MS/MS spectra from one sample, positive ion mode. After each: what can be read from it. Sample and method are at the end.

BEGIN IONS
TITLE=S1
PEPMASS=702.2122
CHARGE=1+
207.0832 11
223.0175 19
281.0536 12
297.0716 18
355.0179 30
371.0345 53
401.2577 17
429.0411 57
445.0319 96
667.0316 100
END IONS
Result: Reads as siloxane background ion. A better scan would help confirm this. tR 12.1 min.

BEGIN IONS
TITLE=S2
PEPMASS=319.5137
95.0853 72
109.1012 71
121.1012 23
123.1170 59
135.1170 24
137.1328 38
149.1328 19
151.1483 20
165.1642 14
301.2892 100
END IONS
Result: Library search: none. No confident formula. Low-mass fragments fit 109.1012 C8H13+, 95.0853 C7H11+. tR 12.4 min.

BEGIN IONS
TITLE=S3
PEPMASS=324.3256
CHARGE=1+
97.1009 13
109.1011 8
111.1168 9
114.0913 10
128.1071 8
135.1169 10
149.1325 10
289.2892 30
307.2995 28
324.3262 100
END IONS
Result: Ion C21H42NO+, likely [M+H]+ of C21H41NO; structure open. Likely class: Fatty Acyls. tR 12.7 min.
Fragment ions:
97.1009 C7H13+
109.1011 C8H13+
111.1168 C8H15+
114.0913 C6H12NO+
128.1071 C7H14NO+ loss of C14H28
135.1169 C10H15+ loss of C11H27NO
149.1325 C11H17+ loss of C10H25NO
289.2892 C21H37+ loss of H2O + NH3
307.2995 C21H39O+ loss of NH3
324.3262 precursor

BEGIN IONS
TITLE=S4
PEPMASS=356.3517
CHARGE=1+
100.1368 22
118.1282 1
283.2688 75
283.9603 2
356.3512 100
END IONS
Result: Best ion formula, uncertain: C22H46NO2+. tR 13.6 min.

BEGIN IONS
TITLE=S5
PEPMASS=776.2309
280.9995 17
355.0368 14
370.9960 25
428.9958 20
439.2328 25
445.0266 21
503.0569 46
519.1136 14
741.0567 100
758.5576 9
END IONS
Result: Reads as siloxane background ion. A better scan would help confirm this. tR 13.9 min.

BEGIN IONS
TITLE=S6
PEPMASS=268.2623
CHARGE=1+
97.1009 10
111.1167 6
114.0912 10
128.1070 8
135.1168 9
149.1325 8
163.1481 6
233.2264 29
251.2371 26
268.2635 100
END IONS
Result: A weak lead: FA 17:1 amide, C17H33NO, [M+H]+. tR 13.9 min.
Fragment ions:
97.1009 C7H13+ loss of C10H21NO
111.1167 C8H15+ loss of C9H19NO
114.0912 C6H12NO+ loss of C11H22
128.1070 C7H14NO+ loss of C10H20
135.1168 C10H15+ loss of C7H19NO
233.2264 C17H29+ loss of H2O + NH3
251.2371 C17H31O+ loss of NH3
268.2635 precursor

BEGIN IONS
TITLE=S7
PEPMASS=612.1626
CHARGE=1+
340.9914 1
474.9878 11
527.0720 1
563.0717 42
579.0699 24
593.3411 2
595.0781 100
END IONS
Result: Reads as siloxane background ion. A better scan would help confirm this. tR 14.2 min.

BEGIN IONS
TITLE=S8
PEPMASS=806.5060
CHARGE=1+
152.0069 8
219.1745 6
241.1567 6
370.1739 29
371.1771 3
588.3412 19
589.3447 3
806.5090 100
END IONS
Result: Tentatively CC(C)Cc1cc(Cn2c(=O)n(Cc3cc(CC(C)C)c(O)c(C(C)(C)C)c3)c(=O)n(Cc3cc(CC(C)C)c(O)c(C(C)(C)C)c3)c2=O)cc(C(C)(C)C)c1O or a related isomer (C48H69N3O6, [M+Na]+). Likely class: Benzene and substituted derivatives. tR 14.4 min.
Ranked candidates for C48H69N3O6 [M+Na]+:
Irganox 3114, CC(C)(C)c1cc(Cn2c(=O)n(Cc3cc(C(C)(C)C)c(O)c(C(C)(C)C)c3)c(=O)n(Cc3cc(C(C)(C)C)c(O)c(C(C)(C)C)c3)c2=O)cc(C(C)(C)C)c1O (0.30)
CC(C)Cc1cc(Cn2c(=O)n(Cc3cc(CC(C)C)c(O)c(C(C)(C)C)c3)c(=O)n(Cc3cc(CC(C)C)c(O)c(C(C)(C)C)c3)c2=O)cc(C(C)(C)C)c1O (0.03)
other (0.67)
Fragment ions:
152.0069 C3H3N3NaO3+
219.1745 C15H23O+
241.1567 C15H22NaO+
370.1739 C18H25N3NaO4+
806.5090 precursor

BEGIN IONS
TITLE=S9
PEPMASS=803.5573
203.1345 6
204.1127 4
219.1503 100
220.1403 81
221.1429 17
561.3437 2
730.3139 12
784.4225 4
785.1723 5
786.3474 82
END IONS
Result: Best ion formula, uncertain: C48H73N4O6+. The selected precursor is its M+2 isotope peak. tR 14.4 min.

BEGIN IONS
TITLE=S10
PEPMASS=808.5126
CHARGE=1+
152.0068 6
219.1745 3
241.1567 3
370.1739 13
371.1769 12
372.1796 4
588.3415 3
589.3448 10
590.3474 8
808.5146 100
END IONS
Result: Best ion formula, uncertain: C48H69N3NaO6+. The selected precursor is its M+2 isotope peak. tR 14.5 min.

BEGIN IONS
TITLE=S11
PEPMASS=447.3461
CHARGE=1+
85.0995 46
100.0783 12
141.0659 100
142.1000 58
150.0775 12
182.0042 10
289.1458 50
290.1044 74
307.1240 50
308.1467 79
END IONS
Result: Best ion formula, uncertain: C28H47O4+. A better scan would help confirm this. Much of the strong signal is not assigned to this ion. tR 15.0 min.

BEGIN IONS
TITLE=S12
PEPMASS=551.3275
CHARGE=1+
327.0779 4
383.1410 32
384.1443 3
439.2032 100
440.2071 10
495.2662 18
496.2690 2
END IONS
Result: [M+H]+ of C34H47O4P; best candidate, uncertain: bis(2,4-ditert-butylphenyl) phenyl phosphate, CC(C)(C)c1ccc(OP(=O)(Oc2ccccc2)Oc2ccc(C(C)(C)C)cc2C(C)(C)C)c(C(C)(C)C)c1. Likely class: Organic phosphoric acids and derivatives. tR 15.1 min.
Ranked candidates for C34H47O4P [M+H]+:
bis(2,4-ditert-butylphenyl) phenyl phosphate, CC(C)(C)c1ccc(OP(=O)(Oc2ccccc2)Oc2ccc(C(C)(C)C)cc2C(C)(C)C)c(C(C)(C)C)c1 (0.54)
other (0.46)
Fragment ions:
383.1410 C22H24O4P+ loss of C12H24
439.2032 C26H32O4P+ loss of C8H16
495.2662 C30H40O4P+ loss of C4H8

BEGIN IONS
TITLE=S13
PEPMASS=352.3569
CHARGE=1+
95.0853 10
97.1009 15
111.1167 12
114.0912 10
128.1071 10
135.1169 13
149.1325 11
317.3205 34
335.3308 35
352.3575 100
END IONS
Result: A weak lead: FA 23:1 amide, C23H45NO, [M+H]+. tR 15.2 min.
Fragment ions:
95.0853 C7H11+
97.1009 C7H13+
111.1167 C8H15+
114.0912 C6H12NO+
128.1071 C7H14NO+
135.1169 C10H15+
149.1325 C11H17+
317.3205 C23H41+ loss of H2O + NH3
335.3308 C23H43O+ loss of NH3
352.3575 precursor

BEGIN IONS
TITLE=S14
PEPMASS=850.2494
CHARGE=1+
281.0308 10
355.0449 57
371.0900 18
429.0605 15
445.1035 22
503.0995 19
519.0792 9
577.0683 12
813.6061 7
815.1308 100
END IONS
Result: Reads as siloxane background ion. A better scan would help confirm this. tR 15.8 min.

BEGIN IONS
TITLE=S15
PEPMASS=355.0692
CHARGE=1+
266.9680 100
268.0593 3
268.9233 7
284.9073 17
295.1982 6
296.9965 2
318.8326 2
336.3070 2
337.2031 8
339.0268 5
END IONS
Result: Reads as siloxane background ion. A better scan would help confirm this. tR 15.9 min.

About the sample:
Instrument: LTQ Velos ETD
Sample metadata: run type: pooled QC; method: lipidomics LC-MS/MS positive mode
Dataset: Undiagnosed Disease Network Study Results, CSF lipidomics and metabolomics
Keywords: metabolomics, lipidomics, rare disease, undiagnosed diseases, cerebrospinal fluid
